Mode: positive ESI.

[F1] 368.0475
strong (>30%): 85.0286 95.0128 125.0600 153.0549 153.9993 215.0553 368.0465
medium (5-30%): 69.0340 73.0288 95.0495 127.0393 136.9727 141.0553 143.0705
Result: Formula candidates: C12H18NO8S2+ 0.65. Assuming C12H18NO8S2+: main product ions: 153.0549 C8H9O3+, 143.0705 C7H11O3+, 141.0553 C7H9O3+, 127.0393 C6H7O3+, 125.0600 C7H9O2+, 95.0495 C6H7O+, 95.0128 C5H3O2+, 85.0286 C4H5O2+, 73.0288 C3H5O2+, 69.0340 C4H5O+. Retention 77 s.

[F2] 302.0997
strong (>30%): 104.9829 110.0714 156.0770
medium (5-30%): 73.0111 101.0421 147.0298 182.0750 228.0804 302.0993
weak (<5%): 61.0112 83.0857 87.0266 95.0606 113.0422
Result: Formula candidates: C12H20N3O2S2+ 0.79. The first would be C12H19N3O2S2 as [M+H]+. Assuming C12H20N3O2S2+: assigned ions: 228.0804 C9H14N3O2S+, 182.0750 C8H12N3S+, 156.0770 C6H10N3O2+, 147.0298 C6H11S2+, 113.0422 C6H9S+, 110.0714 C5H8N3+, 104.9829 C3H5S2+, 101.0421 C5H9S+, 83.0857 C6H11+, 73.0111 C3H5S+. Retention 194 s.

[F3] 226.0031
strong (>30%): 73.0111 [C3H5S+] 74.0241 [C2H4NO2+] 136.9551 [C3H5S3+ (C3H7NO2 lost)] 151.9837 [C3H6NO2S2+ (C3H6S lost)]
medium (5-30%): 103.9750 104.9829 [C3H5S2+] 161.9454 161.9700 184.9717
weak (<5%): 58.0657 [C3H8N+] 105.9780 [C2H4NS2+] 114.9565 117.9799 126.9556
Result: [M+H]+ of C6H11NO2S3, probably 2-amino-3-(prop-2-enyltrisulfanyl)propanoic acid, C=CCSSSCC(N)C(=O)O. Likely class: Carboxylic acids and derivatives. Estimated probability 0.78. Retention 228 s.
Candidates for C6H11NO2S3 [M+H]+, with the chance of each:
2-amino-3-(prop-2-enyltrisulfanyl)propanoic acid, C=CCSSSCC(N)C(=O)O: 0.78
something else: 0.22

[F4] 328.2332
strong (>30%): 89.0599 [C4H9O2+] 133.0860 [C6H13O3+] 263.9052 283.1753 [C12H27O7+ (C2H7N lost)]
medium (5-30%): 70.0655 130.0864 151.1659 169.1334 171.1502 177.1125 [C8H17O4+] 245.8937 281.9158 286.9218 328.2338 [precursor]
Result: Best ion formula, uncertain: C14H34NO7+. Likely class: Organooxygen compounds. Estimated probability 0.72. Retention 191 s.

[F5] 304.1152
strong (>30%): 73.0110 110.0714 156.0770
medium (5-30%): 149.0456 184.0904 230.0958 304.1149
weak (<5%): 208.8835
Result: Formula candidates: C12H22N3O2S2+ 0.78. The first would be C12H21N3O2S2 as [M+H]+. Assuming C12H22N3O2S2+: peaks explained: 230.0958 C9H16N3O2S+, 184.0904 C8H14N3S+, 156.0770 C6H10N3O2+, 149.0456 C6H13S2+, 110.0714 C5H8N3+, 73.0110 C3H5S+. Retention 221 s.

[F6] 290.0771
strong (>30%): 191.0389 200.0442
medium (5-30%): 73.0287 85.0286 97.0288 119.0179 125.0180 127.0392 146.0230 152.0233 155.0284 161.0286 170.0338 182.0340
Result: By mass alone: 127.0392 C6H7O3+, 97.0288 C5H5O2+, 85.0286 C4H5O2+, 73.0287 C3H5O2+. Retention 43 s.

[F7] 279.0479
strong (>30%): 85.0286 [C4H5O2+] 98.9843 [H4O4P+] 127.0391 [C6H7O3+]
medium (5-30%): 69.0339 [C4H5O+] 97.0286 [C5H5O2+] 109.0285 [C6H5O2+] 145.0497 [C6H9O4+] 150.0591
weak (<5%): 99.0440 163.0601
Result: [M+H]+ of C6H15O10P; best candidate, uncertain: O=P(O)(O)OC(O)C(O)C(O)C(O)C(O)CO. Likely class: Organic phosphoric acids and derivatives. Estimated probability 0.54. Retention 44 s.
Candidates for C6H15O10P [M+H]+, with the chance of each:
O=P(O)(O)OC(O)C(O)C(O)C(O)C(O)CO: 0.54
something else: 0.46

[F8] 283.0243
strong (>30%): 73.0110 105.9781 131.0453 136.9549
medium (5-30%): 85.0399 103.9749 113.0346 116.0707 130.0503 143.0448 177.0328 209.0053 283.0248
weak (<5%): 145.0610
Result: By mass alone: 143.0448 C5H7N2O3+, 130.0503 C5H8NO3+, 116.0707 C5H10NO2+, 113.0346 C4H5N2O2+, 85.0399 C3H5N2O+. Retention 224 s.

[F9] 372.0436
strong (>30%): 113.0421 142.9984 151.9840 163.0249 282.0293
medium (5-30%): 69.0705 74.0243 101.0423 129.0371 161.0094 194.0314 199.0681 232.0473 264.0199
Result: By mass alone: 74.0243 C2H4NO2+, 69.0705 C5H9+. Retention 172 s.

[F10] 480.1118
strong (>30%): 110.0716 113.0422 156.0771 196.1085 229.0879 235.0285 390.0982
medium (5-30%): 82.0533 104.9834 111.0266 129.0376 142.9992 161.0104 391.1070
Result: By mass alone: 156.0771 C6H10N3O2+, 110.0716 C5H8N3+. Retention 234 s.

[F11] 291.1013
strong (>30%): 145.0320 [C6H9O2S+] 162.0586 [C6H12NO2S+]
medium (5-30%): 55.0184 [C3H3O+] 58.0657 [C3H8N+] 73.0110 [C3H5S+] 84.0446 [C4H6NO+] 99.0265 [C5H7S+] 116.0530 [C5H10NS+] 130.0501 [C5H8NO3+] 291.1012 [precursor]
weak (<5%): 170.0814 274.0746
Result: [M+H]+ of C11H18N2O5S; best candidate, uncertain: CC=CSCC(NC(=O)CCC(N)C(=O)O)C(=O)O. Likely class: Carboxylic acids and derivatives. Estimated probability 0.66. Retention 114 s.
Candidates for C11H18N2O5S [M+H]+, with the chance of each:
CC=CSCC(NC(=O)CCC(N)C(=O)O)C(=O)O: 0.66
something else: 0.34

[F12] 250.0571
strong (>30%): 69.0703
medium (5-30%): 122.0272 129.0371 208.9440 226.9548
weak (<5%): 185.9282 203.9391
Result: Formula candidates: C9H16NO3S2+ 0.46. Retention 127 s.

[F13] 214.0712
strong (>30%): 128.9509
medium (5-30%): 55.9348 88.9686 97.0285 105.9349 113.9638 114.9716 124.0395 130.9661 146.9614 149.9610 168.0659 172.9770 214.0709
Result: Best ion formula, uncertain: C9H12NO5+. Some main peaks are unassigned, so the spectrum may be mixed. Retention 52 s.

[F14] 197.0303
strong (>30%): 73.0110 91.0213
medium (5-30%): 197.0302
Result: Formula candidates: C6H13O3S2+ 0.74. The first would be C6H12O3S2 as [M+H]+. Assuming C6H13O3S2+: fragment formulas: 91.0213 C3H7OS+, 73.0110 C3H5S+. Retention 93 s.

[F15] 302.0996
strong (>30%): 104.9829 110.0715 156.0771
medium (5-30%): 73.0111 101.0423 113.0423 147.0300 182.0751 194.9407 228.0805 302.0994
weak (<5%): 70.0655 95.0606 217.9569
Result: By mass alone: 156.0771 C6H10N3O2+, 110.0715 C5H8N3+. Formula candidates: C12H20N3O2S2+ 0.49. Retention 168 s.

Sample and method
Instrument: Q Exactive
Material: Onions
Extract: methanol-water 4:1
Method: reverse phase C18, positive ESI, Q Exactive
Title: Burger ingredients common human diet
Keywords: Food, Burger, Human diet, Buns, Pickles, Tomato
